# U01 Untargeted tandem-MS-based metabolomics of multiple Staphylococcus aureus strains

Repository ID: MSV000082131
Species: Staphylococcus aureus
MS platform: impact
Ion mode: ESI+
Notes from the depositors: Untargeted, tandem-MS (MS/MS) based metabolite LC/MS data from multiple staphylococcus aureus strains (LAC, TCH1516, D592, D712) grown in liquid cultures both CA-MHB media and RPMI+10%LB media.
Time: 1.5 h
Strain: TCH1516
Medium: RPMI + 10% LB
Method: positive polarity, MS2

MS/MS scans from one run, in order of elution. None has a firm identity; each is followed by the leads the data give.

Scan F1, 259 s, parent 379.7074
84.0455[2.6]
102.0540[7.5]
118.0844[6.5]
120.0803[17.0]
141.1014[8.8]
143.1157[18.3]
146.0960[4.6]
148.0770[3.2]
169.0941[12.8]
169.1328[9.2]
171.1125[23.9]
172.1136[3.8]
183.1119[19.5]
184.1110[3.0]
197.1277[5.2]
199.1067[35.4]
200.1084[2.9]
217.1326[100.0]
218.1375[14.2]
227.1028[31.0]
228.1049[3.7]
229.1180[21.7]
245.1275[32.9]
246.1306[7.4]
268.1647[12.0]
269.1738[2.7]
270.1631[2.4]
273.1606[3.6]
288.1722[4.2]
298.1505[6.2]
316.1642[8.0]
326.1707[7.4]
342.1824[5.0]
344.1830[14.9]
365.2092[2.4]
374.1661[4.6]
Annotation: Small ions: 120.0803 C8H10N+, 118.0844 C5H12NO2+, 102.0540 C4H8NO2+. Often a marker: 120.0803 (phenylalanine immonium); isomers are possible.

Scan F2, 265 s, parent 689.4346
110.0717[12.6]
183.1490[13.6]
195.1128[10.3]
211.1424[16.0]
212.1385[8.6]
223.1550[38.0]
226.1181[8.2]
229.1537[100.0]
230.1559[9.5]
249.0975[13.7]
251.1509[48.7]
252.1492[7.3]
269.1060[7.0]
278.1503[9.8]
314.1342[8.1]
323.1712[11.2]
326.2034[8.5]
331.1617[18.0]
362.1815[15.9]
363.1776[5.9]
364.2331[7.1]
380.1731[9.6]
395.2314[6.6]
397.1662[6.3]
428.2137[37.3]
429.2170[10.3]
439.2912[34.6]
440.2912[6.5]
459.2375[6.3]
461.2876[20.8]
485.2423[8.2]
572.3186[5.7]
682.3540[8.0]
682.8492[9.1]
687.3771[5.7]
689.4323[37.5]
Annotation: [M+H]+ of C34H56N8O7; a weak lead is CC(C)CC(N)C(=O)NC(Cc1cnc[nH]1)C(=O)NC(CC(C)C)C(=O)N1CCCC1C(=O)NC(CC(C)C)C(=O)N1CCCC1C(=O)O or something close to it. Class: Polypeptides. Confidence 0.52.
Possible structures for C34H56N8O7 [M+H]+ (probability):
- CC(C)CC(N)C(=O)NC(Cc1cnc[nH]1)C(=O)NC(CC(C)C)C(=O)N1CCCC1C(=O)NC(CC(C)C)C(=O)N1CCCC1C(=O)O: 0.07
- CC(C)CC(NC(=O)C1CCCN1C(=O)C(CC(C)C)NC(=O)C1CCCN1C(=O)C(CC(C)C)NC(=O)C(N)Cc1cnc[nH]1)C(=O)O: 0.04
- other: 0.89
Peaks:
- m/z 110.0717 C5H8N3+
- m/z 183.1490 C10H19N2O+
- m/z 195.1128 C10H15N2O2+
- m/z 211.1424 C11H19N2O2+
- m/z 212.1385 C10H18N3O2+
- m/z 223.1550 C11H19N4O+
- m/z 226.1181 C10H16N3O3+
- m/z 229.1537 C11H21N2O3+
- m/z 252.1492 C16H18N3+
- m/z 459.2375 C26H35O7+
- m/z 485.2423 C19H33N8O7+
- m/z 572.3186 C28H42N7O6+
- m/z 689.4323 C34H57N8O7+ (precursor)

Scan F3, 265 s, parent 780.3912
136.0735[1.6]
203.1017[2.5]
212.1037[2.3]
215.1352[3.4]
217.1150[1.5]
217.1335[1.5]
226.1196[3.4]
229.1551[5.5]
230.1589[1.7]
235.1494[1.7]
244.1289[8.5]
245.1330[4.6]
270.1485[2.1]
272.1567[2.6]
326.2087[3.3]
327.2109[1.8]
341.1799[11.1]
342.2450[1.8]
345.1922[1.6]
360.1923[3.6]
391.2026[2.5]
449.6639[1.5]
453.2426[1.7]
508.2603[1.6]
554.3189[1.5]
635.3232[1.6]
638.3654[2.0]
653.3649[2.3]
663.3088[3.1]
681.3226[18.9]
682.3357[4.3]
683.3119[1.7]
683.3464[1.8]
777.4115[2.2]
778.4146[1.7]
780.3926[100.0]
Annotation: C37H55N7NaO10+; most likely C37H55N7O10 as [M+Na]+. No structure assigned. Another ion of the same compound would help confirm this. Confidence 0.70.
Peaks:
- m/z 136.0735 C6H11NNaO+
- m/z 215.1352 C8H20N2NaO3+
- m/z 217.1335 C13H17N2O+
- m/z 235.1494 C7H19N6O3+
- m/z 780.3926 C37H55N7NaO10+ (precursor)

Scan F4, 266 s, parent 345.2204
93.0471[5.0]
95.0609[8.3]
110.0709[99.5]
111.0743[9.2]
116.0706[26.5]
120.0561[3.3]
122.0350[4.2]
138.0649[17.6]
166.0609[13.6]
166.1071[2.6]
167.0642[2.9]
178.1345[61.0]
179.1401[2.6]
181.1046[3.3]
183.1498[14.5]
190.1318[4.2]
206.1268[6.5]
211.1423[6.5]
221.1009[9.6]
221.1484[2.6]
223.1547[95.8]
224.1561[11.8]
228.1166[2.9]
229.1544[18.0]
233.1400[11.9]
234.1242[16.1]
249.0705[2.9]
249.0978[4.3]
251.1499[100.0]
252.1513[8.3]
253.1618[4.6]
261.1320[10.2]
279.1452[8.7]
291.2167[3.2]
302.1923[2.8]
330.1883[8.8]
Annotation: Likely magnesium adduct ion: MgC13H34N2O5Na+. Confidence 0.51.

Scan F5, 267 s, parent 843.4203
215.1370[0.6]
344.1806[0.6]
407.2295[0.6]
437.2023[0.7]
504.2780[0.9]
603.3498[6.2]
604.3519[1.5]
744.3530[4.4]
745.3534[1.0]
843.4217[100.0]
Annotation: C38H60N8NaO12+; most likely C38H60N8O12 as [M+Na]+. No structure assigned. Another ion of the same compound would help confirm this. Confidence 0.86.

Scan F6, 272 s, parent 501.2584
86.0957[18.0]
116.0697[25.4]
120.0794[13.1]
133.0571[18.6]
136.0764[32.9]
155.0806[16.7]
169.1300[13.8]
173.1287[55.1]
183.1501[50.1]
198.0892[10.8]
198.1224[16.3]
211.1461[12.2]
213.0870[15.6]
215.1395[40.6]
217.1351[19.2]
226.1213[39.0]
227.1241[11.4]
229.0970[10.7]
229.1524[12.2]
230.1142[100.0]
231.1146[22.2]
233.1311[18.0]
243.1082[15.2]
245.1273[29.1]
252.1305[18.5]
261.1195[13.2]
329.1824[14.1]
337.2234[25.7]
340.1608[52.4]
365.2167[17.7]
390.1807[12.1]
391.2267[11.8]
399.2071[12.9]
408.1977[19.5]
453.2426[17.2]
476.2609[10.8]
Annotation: Small ions: 116.0697 C5H10NO2+, 86.0957 C5H12N+. Often a marker: 86.0957 (leucine or isoleucine immonium); isomers are possible.

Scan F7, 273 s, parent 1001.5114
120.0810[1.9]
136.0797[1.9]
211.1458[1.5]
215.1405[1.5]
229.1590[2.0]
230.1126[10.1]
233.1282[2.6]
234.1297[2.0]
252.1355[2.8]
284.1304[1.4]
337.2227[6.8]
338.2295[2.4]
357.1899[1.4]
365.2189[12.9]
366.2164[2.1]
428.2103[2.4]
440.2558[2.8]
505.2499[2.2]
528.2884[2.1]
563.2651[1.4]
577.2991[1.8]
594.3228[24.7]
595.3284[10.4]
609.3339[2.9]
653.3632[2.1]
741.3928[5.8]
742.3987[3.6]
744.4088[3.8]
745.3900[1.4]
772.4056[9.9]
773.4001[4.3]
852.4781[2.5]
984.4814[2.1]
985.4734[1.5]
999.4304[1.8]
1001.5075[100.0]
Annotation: Best ion formula, uncertain: C50H69N10O12+. Confidence 0.51.
Peaks:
- m/z 120.0810 C8H10N+
- m/z 211.1458 C16H19+
- m/z 229.1590 C16H21O+
- m/z 233.1282 C13H17N2O2+
- m/z 984.4814 C50H66N9O12+ loss of NH3
- m/z 985.4734 C49H65N10O12+ loss of CH4
- m/z 1001.5075 C50H69N10O12+ (precursor)

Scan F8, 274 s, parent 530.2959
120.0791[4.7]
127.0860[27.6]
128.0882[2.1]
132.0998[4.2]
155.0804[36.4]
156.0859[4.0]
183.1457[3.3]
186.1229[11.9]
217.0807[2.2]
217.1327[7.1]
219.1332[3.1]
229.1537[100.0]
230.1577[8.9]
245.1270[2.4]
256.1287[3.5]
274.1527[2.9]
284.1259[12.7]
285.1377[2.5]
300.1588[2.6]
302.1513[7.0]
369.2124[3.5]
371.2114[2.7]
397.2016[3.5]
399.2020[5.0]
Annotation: [M+H]+ of C27H39N5O6; a weak lead is CCC(C)C(NC(=O)C1CCCN1C(=O)C(Cc1ccccc1)NC(=O)C1CCCN1C(=O)CN)C(=O)O or something close to it. Class: Polypeptides. Confidence 0.51.
Possible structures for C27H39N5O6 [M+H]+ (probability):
- CCC(C)C(NC(=O)C1CCCN1C(=O)C(Cc1ccccc1)NC(=O)C1CCCN1C(=O)CN)C(=O)O: 0.29
- CC(C)CC(NC(=O)C1CCCN1C(=O)C(Cc1ccccc1)NC(=O)C1CCCN1C(=O)CN)C(=O)O: 0.17
- other: 0.54
Peaks:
- m/z 120.0791 C8H10N+
- m/z 127.0860 C6H11N2O+
- m/z 155.0804 C7H11N2O2+
- m/z 186.1229 C8H16N3O2+
- m/z 217.1327 C13H17N2O+
- m/z 229.1537 C11H21N2O3+
- m/z 284.1259 C17H18NO3+

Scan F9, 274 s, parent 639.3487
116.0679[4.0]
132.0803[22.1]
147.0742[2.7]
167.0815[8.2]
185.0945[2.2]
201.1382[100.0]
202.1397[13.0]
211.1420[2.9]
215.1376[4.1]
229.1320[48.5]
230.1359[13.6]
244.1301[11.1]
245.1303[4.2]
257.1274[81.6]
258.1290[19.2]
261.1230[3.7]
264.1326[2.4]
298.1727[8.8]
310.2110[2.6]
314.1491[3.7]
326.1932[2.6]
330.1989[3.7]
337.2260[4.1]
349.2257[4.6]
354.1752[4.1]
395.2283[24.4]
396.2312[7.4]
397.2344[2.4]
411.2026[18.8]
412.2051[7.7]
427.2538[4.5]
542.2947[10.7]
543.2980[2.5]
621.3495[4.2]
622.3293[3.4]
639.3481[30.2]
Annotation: C33H47N6O7+; most likely C33H46N6O7 as [M+H]+. No structure assigned. Confidence 0.79.
Peaks:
- m/z 132.0803 C9H10N+
- m/z 167.0815 C8H11N2O2+
- m/z 201.1382 C13H17N2+
- m/z 215.1376 C10H19N2O3+
- m/z 229.1320 C14H17N2O+
- m/z 245.1303 C19H17+
- m/z 257.1274 C15H17N2O2+
- m/z 337.2260 C22H29N2O+
- m/z 349.2257 C23H29N2O+
- m/z 354.1752 C15H24N5O5+
- m/z 411.2026 C22H27N4O4+
- m/z 542.2947 C28H40N5O6+ loss of C5H7NO
- m/z 639.3481 C33H47N6O7+ (precursor)

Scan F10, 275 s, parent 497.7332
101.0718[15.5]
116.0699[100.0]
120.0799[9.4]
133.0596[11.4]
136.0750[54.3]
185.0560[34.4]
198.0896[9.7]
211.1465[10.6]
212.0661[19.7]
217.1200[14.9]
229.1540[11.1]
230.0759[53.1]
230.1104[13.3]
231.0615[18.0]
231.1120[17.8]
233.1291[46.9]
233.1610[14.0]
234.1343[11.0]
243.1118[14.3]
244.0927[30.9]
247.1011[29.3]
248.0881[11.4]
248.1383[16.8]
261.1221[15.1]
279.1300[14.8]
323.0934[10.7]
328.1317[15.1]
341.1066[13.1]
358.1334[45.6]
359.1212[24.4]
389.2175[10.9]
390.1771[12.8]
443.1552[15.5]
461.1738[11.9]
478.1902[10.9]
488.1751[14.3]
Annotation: Small ions: 116.0699 C5H10NO2+, 101.0718 C4H9N2O+.

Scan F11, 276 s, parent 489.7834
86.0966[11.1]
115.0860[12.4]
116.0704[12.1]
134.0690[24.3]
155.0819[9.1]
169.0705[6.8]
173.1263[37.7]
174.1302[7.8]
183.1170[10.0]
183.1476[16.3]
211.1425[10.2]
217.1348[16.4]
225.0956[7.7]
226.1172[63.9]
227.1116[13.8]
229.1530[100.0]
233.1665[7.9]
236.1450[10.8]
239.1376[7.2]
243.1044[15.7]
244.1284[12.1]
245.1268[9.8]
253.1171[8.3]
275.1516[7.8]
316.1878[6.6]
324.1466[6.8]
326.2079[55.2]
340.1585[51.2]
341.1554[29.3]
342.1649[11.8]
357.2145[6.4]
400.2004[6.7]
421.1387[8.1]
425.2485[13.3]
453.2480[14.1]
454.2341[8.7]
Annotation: Small ions: 116.0704 C5H10NO2+, 115.0860 C5H11N2O+, 86.0966 C5H12N+.

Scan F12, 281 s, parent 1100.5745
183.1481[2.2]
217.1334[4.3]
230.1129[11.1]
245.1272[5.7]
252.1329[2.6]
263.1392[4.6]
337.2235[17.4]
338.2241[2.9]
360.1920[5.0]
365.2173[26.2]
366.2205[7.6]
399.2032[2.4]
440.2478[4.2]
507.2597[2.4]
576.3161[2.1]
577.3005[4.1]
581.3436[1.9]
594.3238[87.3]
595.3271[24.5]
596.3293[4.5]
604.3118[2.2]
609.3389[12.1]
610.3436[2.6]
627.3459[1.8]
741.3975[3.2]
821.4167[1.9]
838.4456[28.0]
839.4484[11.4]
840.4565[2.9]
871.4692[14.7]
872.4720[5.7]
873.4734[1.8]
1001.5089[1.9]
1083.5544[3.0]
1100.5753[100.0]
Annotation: Ion formula C55H78N11O13+; adduct and structure open. Class: Carboxylic acids and derivatives. Confidence 0.98.
Peaks:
- m/z 217.1334 C13H17N2O+
- m/z 245.1272 C14H17N2O2+
- m/z 263.1392 C14H19N2O3+
- m/z 1100.5753 C55H78N11O13+ (precursor)

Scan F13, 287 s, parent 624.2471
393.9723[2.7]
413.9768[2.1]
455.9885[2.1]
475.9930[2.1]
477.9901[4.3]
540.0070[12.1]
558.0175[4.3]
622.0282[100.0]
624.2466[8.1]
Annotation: Ion formula C29H39N5NaO7S+; adduct and structure open. Another ion of the same compound would help confirm this. Much of the strong signal is not assigned to this ion.

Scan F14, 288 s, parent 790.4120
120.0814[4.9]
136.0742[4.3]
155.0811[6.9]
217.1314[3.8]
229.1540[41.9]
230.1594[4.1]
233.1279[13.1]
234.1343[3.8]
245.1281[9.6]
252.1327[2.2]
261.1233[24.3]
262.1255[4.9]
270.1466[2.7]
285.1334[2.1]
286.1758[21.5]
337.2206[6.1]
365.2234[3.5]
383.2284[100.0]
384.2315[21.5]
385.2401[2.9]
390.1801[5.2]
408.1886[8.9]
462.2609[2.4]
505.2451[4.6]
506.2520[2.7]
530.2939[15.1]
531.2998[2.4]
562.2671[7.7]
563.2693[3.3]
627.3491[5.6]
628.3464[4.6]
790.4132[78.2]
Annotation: [M+H]+ of C41H55N7O9; probably CCC(C)C(NC(=O)C1CCCN1C(=O)CNC(=O)C1CCCN1C(=O)C(Cc1ccccc1)NC(=O)C1CCCN1C(=O)C(N)Cc1ccc(O)cc1)C(=O)O or a near isomer. Confidence 0.71.
Possible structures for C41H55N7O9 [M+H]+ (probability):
- CCC(C)C(NC(=O)C1CCCN1C(=O)CNC(=O)C1CCCN1C(=O)C(Cc1ccccc1)NC(=O)C1CCCN1C(=O)C(N)Cc1ccc(O)cc1)C(=O)O: 0.71
- other: 0.29
Peaks:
- m/z 120.0814 C8H10N+
- m/z 136.0742 C8H10NO+
- m/z 155.0811 C7H11N2O2+
- m/z 229.1540 C11H21N2O3+
- m/z 233.1279 C13H17N2O2+
- m/z 245.1281 C14H17N2O2+
- m/z 261.1233 C14H17N2O3+
- m/z 562.2671 C30H36N5O6+
- m/z 790.4132 C41H56N7O9+ (precursor)

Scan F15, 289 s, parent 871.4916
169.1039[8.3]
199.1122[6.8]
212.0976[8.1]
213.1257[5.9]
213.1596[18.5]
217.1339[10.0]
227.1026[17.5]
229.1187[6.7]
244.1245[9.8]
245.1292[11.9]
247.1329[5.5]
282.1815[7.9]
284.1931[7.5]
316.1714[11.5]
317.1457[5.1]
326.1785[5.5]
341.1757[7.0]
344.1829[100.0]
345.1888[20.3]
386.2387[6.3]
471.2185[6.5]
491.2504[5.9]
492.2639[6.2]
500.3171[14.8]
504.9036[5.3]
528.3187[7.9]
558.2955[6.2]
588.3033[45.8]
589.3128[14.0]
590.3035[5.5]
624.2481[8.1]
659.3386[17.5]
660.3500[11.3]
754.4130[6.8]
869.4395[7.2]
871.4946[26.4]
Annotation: C43H67N8O11+; most likely C43H66N8O11 as [M+H]+. No structure assigned. Confidence 0.72.
Peaks:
- m/z 213.1257 C15H17O+
- m/z 213.1596 C11H21N2O2+
- m/z 217.1339 C13H17N2O+
- m/z 244.1245 C5H18N5O6+
- m/z 247.1329 C15H19O3+
- m/z 624.2481 C32H38N3O10+
- m/z 871.4946 C43H67N8O11+ (precursor)
